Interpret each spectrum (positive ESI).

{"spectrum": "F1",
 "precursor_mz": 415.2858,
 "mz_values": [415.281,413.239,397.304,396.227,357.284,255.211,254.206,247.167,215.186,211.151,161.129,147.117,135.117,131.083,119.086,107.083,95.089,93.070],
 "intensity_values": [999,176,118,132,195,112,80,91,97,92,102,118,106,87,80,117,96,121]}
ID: Tentative composition C24H40NaO4+. Likely class: Steroids and steroid derivatives. (p = 0.75). It comes off at 377 s.
Peaks:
93.070 = C7H9+
119.086 = C9H11+
135.117 = C10H15+
147.117 = C11H15+
255.211 = C19H27+ (loss of C5H13NaO4)
415.281 = C24H40NaO4+ (precursor)

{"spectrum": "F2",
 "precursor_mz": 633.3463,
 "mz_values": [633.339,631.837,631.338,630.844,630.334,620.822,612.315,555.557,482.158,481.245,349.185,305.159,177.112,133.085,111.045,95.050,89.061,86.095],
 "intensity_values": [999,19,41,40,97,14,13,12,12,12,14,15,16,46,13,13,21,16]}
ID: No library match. No formula scored well. By mass alone: 89.061 C4H9O2+, 86.095 C5H12N+. Commonly read as 89.061 (polyethylene glycol unit), 86.095 (leucine or isoleucine immonium), though other structures fit. It comes off at 236 s.

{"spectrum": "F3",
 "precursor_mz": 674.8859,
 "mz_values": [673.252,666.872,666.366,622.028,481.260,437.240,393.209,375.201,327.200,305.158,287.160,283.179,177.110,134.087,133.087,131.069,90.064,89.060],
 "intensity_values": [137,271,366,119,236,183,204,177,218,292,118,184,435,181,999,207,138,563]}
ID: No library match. No formula scored well. By mass alone: 89.060 C4H9O2+. Commonly read as 89.060 (polyethylene glycol unit), though other structures fit. It comes off at 242 s.

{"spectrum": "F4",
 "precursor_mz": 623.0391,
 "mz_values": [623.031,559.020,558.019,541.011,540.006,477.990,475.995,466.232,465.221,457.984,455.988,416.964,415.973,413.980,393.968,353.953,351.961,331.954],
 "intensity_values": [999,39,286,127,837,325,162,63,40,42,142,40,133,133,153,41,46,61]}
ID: Reads as inorganic or metal-containing ion. This scan alone may not settle the call. (p = 0.78). It comes off at 260 s.

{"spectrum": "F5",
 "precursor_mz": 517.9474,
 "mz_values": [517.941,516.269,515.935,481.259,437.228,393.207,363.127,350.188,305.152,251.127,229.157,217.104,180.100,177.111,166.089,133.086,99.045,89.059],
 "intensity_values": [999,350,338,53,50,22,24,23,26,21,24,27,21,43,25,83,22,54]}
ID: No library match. No formula scored well. By mass alone: 99.045 C5H7O2+, 89.059 C4H9O2+. Commonly read as 89.059 (polyethylene glycol unit), though other structures fit. It comes off at 249 s.

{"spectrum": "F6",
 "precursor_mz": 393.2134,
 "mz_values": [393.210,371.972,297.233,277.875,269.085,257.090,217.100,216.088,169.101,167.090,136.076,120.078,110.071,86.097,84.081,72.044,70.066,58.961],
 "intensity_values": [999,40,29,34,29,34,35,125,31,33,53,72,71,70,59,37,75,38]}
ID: Ion C19H29N4O5+, likely [M+H]+ of C19H28N4O5; structure open. This scan alone may not settle the call. (p = 0.86). It comes off at 187 s.
Peaks:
70.066 = C4H8N+
72.044 = C3H6NO+
84.081 = C5H10N+
86.097 = C5H12N+
110.071 = C5H8N3+
136.076 = C8H10NO+
169.101 = C13H13+
217.100 = C17H13+ (loss of C2H16N4O5)
257.090 = C9H13N4O5+ (loss of C10H16)
269.085 = C10H13N4O5+ (loss of C9H16)
393.210 = C19H29N4O5+ (precursor)

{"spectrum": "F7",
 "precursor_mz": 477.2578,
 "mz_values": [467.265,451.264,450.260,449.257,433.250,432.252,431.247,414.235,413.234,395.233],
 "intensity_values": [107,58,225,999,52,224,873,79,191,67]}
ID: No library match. No formula scored well. Precursor loses CO to 449.257, CH2O2 to 431.247, CH2O2 + H2O to 413.234. It comes off at 371 s.

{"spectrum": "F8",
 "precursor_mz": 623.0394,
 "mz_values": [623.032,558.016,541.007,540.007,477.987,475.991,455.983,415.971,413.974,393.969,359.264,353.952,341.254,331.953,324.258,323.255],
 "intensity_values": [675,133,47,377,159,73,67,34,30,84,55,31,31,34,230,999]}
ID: Reads as inorganic or metal-containing ion. This scan alone may not settle the call. (p = 0.78). It comes off at 450 s.

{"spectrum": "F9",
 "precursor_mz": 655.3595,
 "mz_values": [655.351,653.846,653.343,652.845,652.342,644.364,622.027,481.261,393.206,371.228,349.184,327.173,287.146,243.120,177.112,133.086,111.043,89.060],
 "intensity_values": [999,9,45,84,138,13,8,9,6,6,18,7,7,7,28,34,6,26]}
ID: Tentative composition C30H55O15+. This scan alone may not settle the call. It comes off at 240 s.

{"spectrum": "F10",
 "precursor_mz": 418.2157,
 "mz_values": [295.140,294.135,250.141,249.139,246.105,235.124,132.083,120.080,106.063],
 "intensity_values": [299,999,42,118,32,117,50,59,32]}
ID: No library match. Formula candidates: C25H28N3O3+ (score 0.29, explains 78%). It comes off at 257 s.

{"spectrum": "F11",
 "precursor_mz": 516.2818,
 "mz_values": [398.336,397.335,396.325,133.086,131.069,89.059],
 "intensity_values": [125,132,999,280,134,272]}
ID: Ion C27H43NNaO5S+, likely [M+Na]+ of C27H43NO5S; structure open. Another ion of the same compound would help confirm this. (p = 0.74). It comes off at 272 s.
Peaks:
131.069 = C6H11O3+
396.325 = C25H43NNaO+ (loss of C2O4S)

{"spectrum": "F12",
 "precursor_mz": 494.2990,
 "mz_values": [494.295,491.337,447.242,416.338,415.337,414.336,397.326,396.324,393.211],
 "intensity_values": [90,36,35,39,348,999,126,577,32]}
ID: Ion C27H44NO5S+, likely [M+H]+ of C27H43NO5S; structure open. (p = 0.81). It comes off at 272 s.
Peaks:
396.324 = C27H42NO+ (loss of H2O4S)
414.336 = C27H44NO2+ (loss of SO3)
494.295 = C27H44NO5S+ (precursor)

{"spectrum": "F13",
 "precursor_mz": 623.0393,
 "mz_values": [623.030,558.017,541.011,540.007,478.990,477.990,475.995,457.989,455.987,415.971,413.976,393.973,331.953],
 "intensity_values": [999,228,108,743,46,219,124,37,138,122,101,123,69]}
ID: Reads as inorganic or metal-containing ion. This scan alone may not settle the call. (p = 0.76). It comes off at 321 s.

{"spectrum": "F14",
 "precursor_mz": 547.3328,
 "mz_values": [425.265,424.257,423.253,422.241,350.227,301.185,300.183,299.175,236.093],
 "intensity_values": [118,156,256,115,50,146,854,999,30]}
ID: Ion C32H43N4O4+, likely [M+H]+ of C32H42N4O4; structure open. (p = 0.80). It comes off at 285 s.
Peaks:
422.241 = C25H32N3O3+ (loss of C7H11NO)
423.253 = C27H35O4+ (loss of C5H8N4)
424.257 = C25H34N3O3+ (loss of C7H9NO)

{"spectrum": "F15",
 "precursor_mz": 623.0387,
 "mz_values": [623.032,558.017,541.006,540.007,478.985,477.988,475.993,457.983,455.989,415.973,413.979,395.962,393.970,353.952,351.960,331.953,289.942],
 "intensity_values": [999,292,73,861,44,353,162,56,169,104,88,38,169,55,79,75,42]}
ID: Reads as inorganic or metal-containing ion. This scan alone may not settle the call. (p = 0.78). It comes off at 197 s.

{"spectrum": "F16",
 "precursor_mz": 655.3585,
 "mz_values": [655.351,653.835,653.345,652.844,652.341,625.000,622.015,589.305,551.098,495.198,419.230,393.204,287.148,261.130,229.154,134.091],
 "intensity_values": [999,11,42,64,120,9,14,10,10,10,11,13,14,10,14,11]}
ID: Tentative composition C30H55O15+. This scan alone may not settle the call. It comes off at 237 s.

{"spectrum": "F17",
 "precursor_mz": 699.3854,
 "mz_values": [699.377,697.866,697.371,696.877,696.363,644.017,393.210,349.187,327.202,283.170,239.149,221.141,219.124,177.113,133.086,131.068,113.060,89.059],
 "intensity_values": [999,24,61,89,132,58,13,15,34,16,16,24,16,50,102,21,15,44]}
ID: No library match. No formula scored well. By mass alone: 89.059 C4H9O2+. Commonly read as 89.059 (polyethylene glycol unit), though other structures fit. It comes off at 242 s.

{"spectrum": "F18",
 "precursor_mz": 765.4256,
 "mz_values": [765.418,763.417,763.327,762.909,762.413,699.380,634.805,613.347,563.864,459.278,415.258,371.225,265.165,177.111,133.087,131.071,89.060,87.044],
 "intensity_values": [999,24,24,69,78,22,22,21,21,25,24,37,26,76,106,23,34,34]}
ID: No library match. No formula scored well. By mass alone: 89.060 C4H9O2+, 87.044 C4H7O2+. Commonly read as 89.060 (polyethylene glycol unit), though other structures fit. It comes off at 246 s.

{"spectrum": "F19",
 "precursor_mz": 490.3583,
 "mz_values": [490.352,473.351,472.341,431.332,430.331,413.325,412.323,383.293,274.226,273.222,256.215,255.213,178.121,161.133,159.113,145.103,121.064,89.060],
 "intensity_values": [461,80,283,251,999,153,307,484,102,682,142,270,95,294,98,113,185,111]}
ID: Tentative composition C29H48NO5+. This scan alone may not settle the call. (p = 0.56). It comes off at 296 s.
Peaks:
121.064 = C8H9O+
161.133 = C12H17+
178.121 = C11H16NO+
255.213 = C19H27+
273.222 = C19H29O+
383.293 = C26H39O2+ (loss of C3H9NO3)
412.323 = C27H42NO2+ (loss of C2H6O3)
430.331 = C27H44NO3+ (loss of C2H4O2)
472.341 = C29H46NO4+ (loss of H2O)
490.352 = C29H48NO5+ (precursor)

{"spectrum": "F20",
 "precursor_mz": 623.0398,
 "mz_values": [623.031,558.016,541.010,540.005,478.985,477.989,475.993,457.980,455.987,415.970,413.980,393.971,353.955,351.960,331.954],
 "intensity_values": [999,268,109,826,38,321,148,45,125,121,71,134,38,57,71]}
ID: Reads as inorganic or metal-containing ion. This scan alone may not settle the call. (p = 0.77). It comes off at 227 s.

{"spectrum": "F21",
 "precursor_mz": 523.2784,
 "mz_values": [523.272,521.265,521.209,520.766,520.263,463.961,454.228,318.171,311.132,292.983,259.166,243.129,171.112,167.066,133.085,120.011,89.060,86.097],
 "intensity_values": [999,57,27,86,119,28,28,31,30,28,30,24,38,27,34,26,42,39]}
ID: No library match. No formula scored well. By mass alone: 89.060 C4H9O2+, 86.097 C5H12N+. Commonly read as 89.060 (polyethylene glycol unit), 86.097 (leucine or isoleucine immonium), though other structures fit. It comes off at 229 s.

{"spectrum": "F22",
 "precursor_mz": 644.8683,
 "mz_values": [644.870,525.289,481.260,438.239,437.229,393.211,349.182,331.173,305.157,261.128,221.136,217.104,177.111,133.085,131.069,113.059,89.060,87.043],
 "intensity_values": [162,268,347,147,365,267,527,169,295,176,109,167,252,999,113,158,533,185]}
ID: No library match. No formula scored well. By mass alone: 89.060 C4H9O2+, 87.043 C4H7O2+. Commonly read as 89.060 (polyethylene glycol unit), though other structures fit. It comes off at 242 s.

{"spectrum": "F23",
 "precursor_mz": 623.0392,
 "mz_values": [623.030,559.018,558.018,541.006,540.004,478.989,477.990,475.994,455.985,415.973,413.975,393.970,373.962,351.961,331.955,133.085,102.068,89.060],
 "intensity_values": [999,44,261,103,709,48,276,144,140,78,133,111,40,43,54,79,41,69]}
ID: Reads as inorganic or metal-containing ion. This scan alone may not settle the call. (p = 0.78). It comes off at 289 s.

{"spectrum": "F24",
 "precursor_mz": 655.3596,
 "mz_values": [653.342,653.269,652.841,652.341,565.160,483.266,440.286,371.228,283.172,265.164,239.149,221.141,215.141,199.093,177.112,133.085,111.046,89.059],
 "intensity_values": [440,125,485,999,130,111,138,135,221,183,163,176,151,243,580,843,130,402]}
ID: Tentative composition C30H55O15+. This scan alone may not settle the call. (p = 0.72). It comes off at 239 s.
Peaks:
89.059 = C4H9O2+
111.046 = C6H7O2+
133.085 = C6H13O3+
177.112 = C8H17O4+
215.141 = C15H19O+
239.149 = C10H23O6+
265.164 = C12H25O6+
283.172 = C12H27O7+
371.228 = C16H35O9+

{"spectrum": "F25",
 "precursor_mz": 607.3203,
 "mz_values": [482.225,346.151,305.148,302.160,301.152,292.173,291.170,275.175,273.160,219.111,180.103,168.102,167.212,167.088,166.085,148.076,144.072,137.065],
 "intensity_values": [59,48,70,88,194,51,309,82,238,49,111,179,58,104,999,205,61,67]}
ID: Tentative composition C33H43N4O7+. Likely class: Tetrapyrroles and derivatives. (p = 0.88). It comes off at 304 s.
Peaks:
148.076 = C9H10NO+
166.085 = C9H12NO2+
168.102 = C9H14NO2+
180.103 = C10H14NO2+
273.160 = C16H21N2O2+
275.175 = C16H23N2O2+
291.170 = C16H23N2O3+
302.160 = C14H24NO6+
482.225 = C26H32N3O6+ (loss of C7H11NO)

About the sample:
Sample origin: Homo sapiens
MS platform: maXis
Preparation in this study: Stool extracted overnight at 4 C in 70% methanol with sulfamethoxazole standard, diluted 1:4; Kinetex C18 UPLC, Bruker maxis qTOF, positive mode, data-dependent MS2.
Material: feces
Clinical group: Crohn's disease
Data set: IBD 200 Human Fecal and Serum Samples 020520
Tags: human, fecal, IBD
Repository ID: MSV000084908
